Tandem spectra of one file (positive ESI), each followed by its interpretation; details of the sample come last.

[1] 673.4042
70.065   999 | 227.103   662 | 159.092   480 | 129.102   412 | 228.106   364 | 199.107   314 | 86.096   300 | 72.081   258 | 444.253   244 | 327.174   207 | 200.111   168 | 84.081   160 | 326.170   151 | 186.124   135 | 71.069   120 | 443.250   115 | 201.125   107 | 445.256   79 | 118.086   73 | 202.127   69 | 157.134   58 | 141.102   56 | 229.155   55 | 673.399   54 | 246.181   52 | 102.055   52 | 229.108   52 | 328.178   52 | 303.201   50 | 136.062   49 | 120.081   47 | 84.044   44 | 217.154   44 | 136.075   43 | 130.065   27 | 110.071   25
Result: Ion C33H53N8O7+, likely [M+H]+ of C33H52N8O7; structure open. Class: Polypeptides. A better scan would help confirm this. Estimated probability 0.87. Retention time: 3.0 min.
Fragment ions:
- 70.065 C4H8N+
- 72.081 C4H10N+
- 84.044 C4H6NO+
- 84.081 C5H10N+
- 86.096 C5H12N+
- 102.055 C4H8NO2+
- 118.086 C5H12NO2+
- 120.081 C8H10N+
- 129.102 C6H13N2O+
- 136.062 C5H6N5+
- 136.075 C8H10NO+
- 141.102 C7H13N2O+
- 157.134 C8H17N2O+
- 159.092 C10H11N2+
- 186.124 C8H16N3O2+
- 199.107 C9H15N2O3+
- 217.154 C10H21N2O3+
- 227.103 C10H15N2O4+
- 229.155 C11H21N2O3+
- 246.181 C11H24N3O3+
- 326.170 C15H24N3O5+
- 444.253 C26H36O6+•
- 673.399 C33H53N8O7+ precursor

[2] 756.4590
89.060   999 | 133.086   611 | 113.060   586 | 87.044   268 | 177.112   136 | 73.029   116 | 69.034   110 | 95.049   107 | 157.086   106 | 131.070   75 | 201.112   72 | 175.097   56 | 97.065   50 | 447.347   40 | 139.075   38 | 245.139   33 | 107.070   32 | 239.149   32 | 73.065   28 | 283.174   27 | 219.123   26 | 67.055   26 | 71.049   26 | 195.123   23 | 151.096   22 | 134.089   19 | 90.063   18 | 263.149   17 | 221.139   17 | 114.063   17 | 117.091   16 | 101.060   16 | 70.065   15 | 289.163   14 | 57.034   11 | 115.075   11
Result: Fragments with one fitting formula: 157.086 C8H13O3+, 133.086 C6H13O3+, 131.070 C6H11O3+, 113.060 C6H9O2+, 95.049 C6H7O+, 89.060 C4H9O2+, 87.044 C4H7O2+, 73.029 C3H5O2+, 69.034 C4H5O+. No confident formula. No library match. Retention time: 3.0 min.

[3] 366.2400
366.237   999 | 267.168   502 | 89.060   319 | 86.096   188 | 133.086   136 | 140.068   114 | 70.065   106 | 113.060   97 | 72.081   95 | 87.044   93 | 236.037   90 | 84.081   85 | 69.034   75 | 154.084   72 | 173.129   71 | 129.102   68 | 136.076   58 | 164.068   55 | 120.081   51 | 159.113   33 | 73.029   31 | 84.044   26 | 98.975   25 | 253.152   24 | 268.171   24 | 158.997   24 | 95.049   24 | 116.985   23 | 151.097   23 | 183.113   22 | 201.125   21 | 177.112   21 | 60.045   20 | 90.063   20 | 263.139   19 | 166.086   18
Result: Fragments with one fitting formula: 173.129 C8H17N2O2+, 136.076 C8H10NO+, 133.086 C6H13O3+, 129.102 C6H13N2O+, 120.081 C8H10N+, 113.060 C6H9O2+, 89.060 C4H9O2+, 87.044 C4H7O2+, 86.096 C5H12N+, 84.081 C5H10N+, 84.044 C4H6NO+, 73.029 C3H5O2+, 72.081 C4H10N+, 70.065 C4H8N+, 69.034 C4H5O+. No confident formula. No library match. Retention time: 2.9 min.

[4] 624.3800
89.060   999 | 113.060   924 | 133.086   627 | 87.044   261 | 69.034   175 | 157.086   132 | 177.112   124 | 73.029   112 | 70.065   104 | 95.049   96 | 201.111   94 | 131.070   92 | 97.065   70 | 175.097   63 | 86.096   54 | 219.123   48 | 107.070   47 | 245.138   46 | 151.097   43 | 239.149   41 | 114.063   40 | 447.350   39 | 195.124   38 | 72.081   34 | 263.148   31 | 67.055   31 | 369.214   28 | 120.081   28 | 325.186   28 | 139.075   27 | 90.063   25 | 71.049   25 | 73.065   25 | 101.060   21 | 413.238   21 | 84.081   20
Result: Fragments with one fitting formula: 157.086 C8H13O3+, 133.086 C6H13O3+, 131.070 C6H11O3+, 113.060 C6H9O2+, 97.065 C6H9O+, 95.049 C6H7O+, 89.060 C4H9O2+, 87.044 C4H7O2+, 86.096 C5H12N+, 73.029 C3H5O2+, 70.065 C4H8N+, 69.034 C4H5O+. No confident formula. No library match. Retention time: 2.7 min.

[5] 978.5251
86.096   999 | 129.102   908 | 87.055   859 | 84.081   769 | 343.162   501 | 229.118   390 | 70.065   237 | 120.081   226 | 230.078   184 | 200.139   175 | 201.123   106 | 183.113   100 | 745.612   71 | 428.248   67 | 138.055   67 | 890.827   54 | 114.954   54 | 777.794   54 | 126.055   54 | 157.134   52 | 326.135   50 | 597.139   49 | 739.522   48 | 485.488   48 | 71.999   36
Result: Fragments with one fitting formula: 157.134 C8H17N2O+, 138.055 C7H8NO2+, 129.102 C6H13N2O+, 126.055 C6H8NO2+, 120.081 C8H10N+, 87.055 C3H7N2O+, 86.096 C5H12N+, 84.081 C5H10N+, 70.065 C4H8N+. No confident formula. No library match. Retention time: 2.8 min.

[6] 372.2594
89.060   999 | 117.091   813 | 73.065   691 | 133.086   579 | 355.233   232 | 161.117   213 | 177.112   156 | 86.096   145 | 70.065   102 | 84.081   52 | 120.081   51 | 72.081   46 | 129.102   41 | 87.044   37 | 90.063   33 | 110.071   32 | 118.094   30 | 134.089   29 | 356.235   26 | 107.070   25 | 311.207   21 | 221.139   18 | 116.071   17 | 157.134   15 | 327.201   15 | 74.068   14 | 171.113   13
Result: [M+NH4]+ of C16H34O8, probably CCOCCOCCOCCOCCOCCOCCOCCO. Class: Organooxygen compounds. Estimated probability 0.72. Retention time: 2.9 min.
Possible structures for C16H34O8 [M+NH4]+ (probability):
- CCOCCOCCOCCOCCOCCOCCOCCO: 0.72
- something else: 0.28
Fragment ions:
- 73.065 C4H9O+
- 89.060 C4H9O2+
- 117.091 C6H13O2+
- 133.086 C6H13O3+
- 161.117 C8H17O3+
- 177.112 C8H17O4+
- 355.233 C16H35O8+ loss of NH3

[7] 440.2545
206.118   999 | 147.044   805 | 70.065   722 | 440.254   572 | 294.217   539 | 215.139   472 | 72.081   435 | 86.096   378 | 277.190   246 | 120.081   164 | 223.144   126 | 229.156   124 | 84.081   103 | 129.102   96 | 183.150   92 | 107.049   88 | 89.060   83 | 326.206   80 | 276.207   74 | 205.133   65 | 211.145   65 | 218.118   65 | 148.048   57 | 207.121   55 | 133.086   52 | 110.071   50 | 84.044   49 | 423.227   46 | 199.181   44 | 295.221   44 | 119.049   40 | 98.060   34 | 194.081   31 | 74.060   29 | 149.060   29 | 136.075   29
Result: Ion C25H34N3O4+, likely [M+H]+ of C25H33N3O4; structure open. A better scan would help confirm this. Estimated probability 0.78. Retention time: 2.9 min.
Fragment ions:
- 70.065 C4H8N+
- 72.081 C4H10N+
- 84.044 C4H6NO+
- 84.081 C5H10N+
- 86.096 C5H12N+
- 107.049 C7H7O+
- 110.071 C5H8N3+
- 119.049 C8H7O+
- 120.081 C8H10N+
- 129.102 C6H13N2O+
- 147.044 C9H7O2+
- 183.150 C10H19N2O+
- 199.181 C11H23N2O+
- 205.133 C12H17N2O+
- 206.118 C12H16NO2+
- 211.145 C11H19N2O2+
- 215.139 C10H19N2O3+
- 218.118 C13H16NO2+
- 223.144 C12H19N2O2+
- 229.156 C11H21N2O3+
- 276.207 C16H26N3O+
- 277.190 C16H25N2O2+
- 294.217 C16H28N3O2+
- 326.206 C16H28N3O4+
- 423.227 C25H31N2O4+ loss of NH3
- 440.254 C25H34N3O4+ precursor

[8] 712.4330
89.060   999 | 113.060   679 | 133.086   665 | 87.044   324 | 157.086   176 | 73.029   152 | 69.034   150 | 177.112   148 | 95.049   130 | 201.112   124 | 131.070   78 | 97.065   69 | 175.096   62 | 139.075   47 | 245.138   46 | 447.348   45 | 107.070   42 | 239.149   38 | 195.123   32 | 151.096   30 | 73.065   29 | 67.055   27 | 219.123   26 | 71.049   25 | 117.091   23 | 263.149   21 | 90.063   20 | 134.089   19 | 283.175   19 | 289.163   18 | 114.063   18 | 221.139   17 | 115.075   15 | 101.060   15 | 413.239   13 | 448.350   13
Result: Fragments with one fitting formula: 157.086 C8H13O3+, 133.086 C6H13O3+, 131.070 C6H11O3+, 113.060 C6H9O2+, 97.065 C6H9O+, 95.049 C6H7O+, 89.060 C4H9O2+, 87.044 C4H7O2+, 73.029 C3H5O2+, 69.034 C4H5O+. No confident formula. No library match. Retention time: 2.9 min.

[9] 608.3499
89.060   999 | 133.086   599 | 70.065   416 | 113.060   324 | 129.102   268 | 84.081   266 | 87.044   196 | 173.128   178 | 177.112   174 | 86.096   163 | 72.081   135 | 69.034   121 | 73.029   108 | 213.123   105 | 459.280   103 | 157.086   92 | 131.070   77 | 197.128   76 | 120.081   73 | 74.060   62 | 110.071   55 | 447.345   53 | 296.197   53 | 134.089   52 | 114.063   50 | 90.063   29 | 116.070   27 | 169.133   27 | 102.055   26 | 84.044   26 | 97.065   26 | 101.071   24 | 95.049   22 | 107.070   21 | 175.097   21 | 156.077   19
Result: Fragments with one fitting formula: 157.086 C8H13O3+, 133.086 C6H13O3+, 131.070 C6H11O3+, 129.102 C6H13N2O+, 120.081 C8H10N+, 113.060 C6H9O2+, 110.071 C5H8N3+, 89.060 C4H9O2+, 87.044 C4H7O2+, 86.096 C5H12N+, 84.081 C5H10N+, 74.060 C3H8NO+, 73.029 C3H5O2+, 72.081 C4H10N+, 70.065 C4H8N+, 69.034 C4H5O+. No confident formula. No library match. Retention time: 2.7 min.

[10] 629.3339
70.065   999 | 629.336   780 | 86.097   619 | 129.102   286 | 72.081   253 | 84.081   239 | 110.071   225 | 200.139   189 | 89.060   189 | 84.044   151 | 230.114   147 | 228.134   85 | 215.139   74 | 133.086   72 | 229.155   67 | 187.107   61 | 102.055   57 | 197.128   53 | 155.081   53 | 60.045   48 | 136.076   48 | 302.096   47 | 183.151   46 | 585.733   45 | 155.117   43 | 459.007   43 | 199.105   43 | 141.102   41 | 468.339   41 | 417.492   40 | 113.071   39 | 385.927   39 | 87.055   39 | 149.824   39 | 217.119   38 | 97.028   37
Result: Fragments with one fitting formula: 129.102 C6H13N2O+, 110.071 C5H8N3+, 102.055 C4H8NO2+, 89.060 C4H9O2+, 86.097 C5H12N+, 84.081 C5H10N+, 84.044 C4H6NO+, 72.081 C4H10N+, 70.065 C4H8N+. No confident formula. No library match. Retention time: 2.7 min.

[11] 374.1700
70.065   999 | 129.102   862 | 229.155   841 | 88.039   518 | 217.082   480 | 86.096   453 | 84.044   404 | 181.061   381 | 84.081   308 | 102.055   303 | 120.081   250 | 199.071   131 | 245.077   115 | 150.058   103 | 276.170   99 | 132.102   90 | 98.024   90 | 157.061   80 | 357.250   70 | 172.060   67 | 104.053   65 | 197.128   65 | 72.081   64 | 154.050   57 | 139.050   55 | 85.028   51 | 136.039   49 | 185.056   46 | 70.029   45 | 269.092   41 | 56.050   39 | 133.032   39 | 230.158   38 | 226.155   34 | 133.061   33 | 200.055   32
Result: Fragments with one fitting formula: 157.061 C6H9N2O3+, 154.050 C7H8NO3+, 139.050 C6H7N2O2+, 132.102 C6H14NO2+, 129.102 C6H13N2O+, 120.081 C8H10N+, 102.055 C4H8NO2+, 98.024 C4H4NO2+, 88.039 C3H6NO2+, 86.096 C5H12N+, 85.028 C4H5O2+, 84.081 C5H10N+, 84.044 C4H6NO+, 72.081 C4H10N+, 70.065 C4H8N+. Candidate ion formulas, none certain: C19H24N3O5+ (score 0.13, explains 91%). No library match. Retention time: 2.8 min.

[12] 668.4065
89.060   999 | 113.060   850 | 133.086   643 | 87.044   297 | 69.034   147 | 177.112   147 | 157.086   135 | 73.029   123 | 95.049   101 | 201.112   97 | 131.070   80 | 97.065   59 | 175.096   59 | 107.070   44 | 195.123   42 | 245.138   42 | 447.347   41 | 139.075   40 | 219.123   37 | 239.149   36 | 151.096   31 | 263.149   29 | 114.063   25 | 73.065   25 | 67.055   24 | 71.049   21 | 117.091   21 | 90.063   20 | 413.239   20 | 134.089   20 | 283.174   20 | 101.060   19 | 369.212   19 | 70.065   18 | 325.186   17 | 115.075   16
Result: Fragments with one fitting formula: 157.086 C8H13O3+, 133.086 C6H13O3+, 131.070 C6H11O3+, 113.060 C6H9O2+, 97.065 C6H9O+, 95.049 C6H7O+, 89.060 C4H9O2+, 87.044 C4H7O2+, 73.029 C3H5O2+, 69.034 C4H5O+. No confident formula. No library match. Retention time: 2.8 min.

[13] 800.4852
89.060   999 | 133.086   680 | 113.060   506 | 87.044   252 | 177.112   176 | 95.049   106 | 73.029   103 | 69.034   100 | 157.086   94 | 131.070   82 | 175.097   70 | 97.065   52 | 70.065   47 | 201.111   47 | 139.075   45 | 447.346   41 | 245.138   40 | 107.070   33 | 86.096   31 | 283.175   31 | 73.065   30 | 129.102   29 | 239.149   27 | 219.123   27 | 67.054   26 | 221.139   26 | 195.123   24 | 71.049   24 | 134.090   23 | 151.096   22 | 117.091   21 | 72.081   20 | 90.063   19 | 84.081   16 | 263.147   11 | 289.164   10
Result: Fragments with one fitting formula: 157.086 C8H13O3+, 133.086 C6H13O3+, 131.070 C6H11O3+, 113.060 C6H9O2+, 97.065 C6H9O+, 95.049 C6H7O+, 89.060 C4H9O2+, 87.044 C4H7O2+, 73.029 C3H5O2+, 69.034 C4H5O+. No confident formula. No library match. Retention time: 3.1 min.

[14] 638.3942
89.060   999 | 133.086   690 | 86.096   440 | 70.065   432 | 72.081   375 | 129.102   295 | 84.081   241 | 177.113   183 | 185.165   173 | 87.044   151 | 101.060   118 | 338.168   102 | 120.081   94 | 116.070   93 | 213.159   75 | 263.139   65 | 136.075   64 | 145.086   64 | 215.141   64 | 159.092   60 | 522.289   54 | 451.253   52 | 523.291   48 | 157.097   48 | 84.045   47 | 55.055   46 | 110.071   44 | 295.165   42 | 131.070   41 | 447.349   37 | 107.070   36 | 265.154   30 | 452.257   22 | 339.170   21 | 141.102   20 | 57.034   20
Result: The ion is C27H60NO15+. Class: Glycerolipids. A better scan would help confirm this. Estimated probability 0.93. Retention time: 3.0 min.
Fragment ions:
- 55.055 C4H7+
- 87.044 C4H7O2+
- 89.060 C4H9O2+
- 101.060 C5H9O2+
- 131.070 C6H11O3+
- 133.086 C6H13O3+
- 145.086 C7H13O3+
- 177.113 C8H17O4+
- 522.289 C24H44NO11+

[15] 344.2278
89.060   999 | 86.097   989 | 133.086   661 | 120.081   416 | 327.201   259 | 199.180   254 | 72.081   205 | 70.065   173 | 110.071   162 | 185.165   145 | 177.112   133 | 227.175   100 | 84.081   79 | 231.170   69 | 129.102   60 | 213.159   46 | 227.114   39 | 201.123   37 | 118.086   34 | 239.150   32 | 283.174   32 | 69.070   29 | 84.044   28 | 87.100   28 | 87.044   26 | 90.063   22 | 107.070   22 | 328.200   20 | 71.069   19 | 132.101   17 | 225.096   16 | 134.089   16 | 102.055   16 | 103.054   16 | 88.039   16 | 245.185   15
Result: Ion formula probably C14H34NO8+. Estimated probability 0.57. Retention time: 2.7 min.
Fragment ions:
- 89.060 C4H9O2+
- 133.086 C6H13O3+
- 177.112 C8H17O4+
- 327.201 C14H31O8+ loss of NH3

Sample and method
Source: Homo sapiens
MS platform: Q Exactive
Preparation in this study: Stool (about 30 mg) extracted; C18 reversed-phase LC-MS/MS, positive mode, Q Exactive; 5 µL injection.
This injection: method: C18 reversed-phase, positive mode, Q Exactive; clinical group: inflammatory bowel disease; material: feces
Dataset: SEED - Hyperbaric
Accession: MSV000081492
